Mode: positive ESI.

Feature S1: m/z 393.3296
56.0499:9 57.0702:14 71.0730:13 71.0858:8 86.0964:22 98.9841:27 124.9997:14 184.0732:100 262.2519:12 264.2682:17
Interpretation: Low-mass fragments fit 86.0964 C5H12N+, 71.0858 C5H11+, 57.0702 C4H9+, 56.0499 C3H6N+. No confident formula. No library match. RT = 11.4 min

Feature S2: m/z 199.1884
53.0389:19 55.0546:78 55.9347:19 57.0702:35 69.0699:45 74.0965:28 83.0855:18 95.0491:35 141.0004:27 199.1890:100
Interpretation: Likely formula C12H23NO ([M+H]+, ion C12H24NO+). The selected precursor is its M+1 isotope peak. (p = 0.91). RT = 11.4 min

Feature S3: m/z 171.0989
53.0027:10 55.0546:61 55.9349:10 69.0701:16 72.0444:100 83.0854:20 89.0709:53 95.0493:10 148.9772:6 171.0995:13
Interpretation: Ion formula C12H12N+; adduct and structure open. The selected precursor is its M+1 isotope peak. RT = 11.4 min

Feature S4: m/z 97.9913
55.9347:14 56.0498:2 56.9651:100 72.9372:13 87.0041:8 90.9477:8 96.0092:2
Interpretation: Reads as inorganic or metal-containing ion. (p = 0.80). RT = 11.4 min

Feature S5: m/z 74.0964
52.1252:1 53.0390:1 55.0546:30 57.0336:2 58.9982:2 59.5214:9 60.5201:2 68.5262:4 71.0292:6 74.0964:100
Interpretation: Best ion formula, uncertain: C4H12N+. RT = 11.4 min

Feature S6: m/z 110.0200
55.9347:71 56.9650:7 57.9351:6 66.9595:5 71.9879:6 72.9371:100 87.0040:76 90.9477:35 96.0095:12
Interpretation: Reads as inorganic or metal-containing ion. (p = 0.80). RT = 11.4 min

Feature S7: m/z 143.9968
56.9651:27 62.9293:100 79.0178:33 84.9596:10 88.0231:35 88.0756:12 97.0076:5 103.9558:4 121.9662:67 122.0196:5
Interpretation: Reads as inorganic or metal-containing ion. (p = 0.80). RT = 11.4 min

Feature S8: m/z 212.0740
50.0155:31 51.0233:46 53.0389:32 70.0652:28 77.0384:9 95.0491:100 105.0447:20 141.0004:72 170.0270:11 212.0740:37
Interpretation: Best ion formula, uncertain: C10H14NO2S+. (p = 0.54). RT = 11.4 min.
Peak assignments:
- m/z 50.0155 C4H2+•
- m/z 51.0233 C4H3+
- m/z 53.0389 C4H5+
- m/z 70.0652 C4H8N+
- m/z 77.0384 C6H5+
- m/z 95.0491 C6H7O+
- m/z 141.0004 C6H5O2S+ loss of C4H9N
- m/z 170.0270 C7H8NO2S+ loss of C3H6
- m/z 212.0740 precursor
Possible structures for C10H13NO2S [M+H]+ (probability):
- 1-(benzenesulfonyl)pyrrolidine, O=S(=O)(c1ccccc1)N1CCCC1: 0.44
- other: 0.56

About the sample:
Acquired on: Q Exactive
Study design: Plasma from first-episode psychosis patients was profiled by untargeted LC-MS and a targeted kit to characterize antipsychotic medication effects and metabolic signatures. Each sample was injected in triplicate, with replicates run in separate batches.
Method: positive mode
Run type: blank
Study: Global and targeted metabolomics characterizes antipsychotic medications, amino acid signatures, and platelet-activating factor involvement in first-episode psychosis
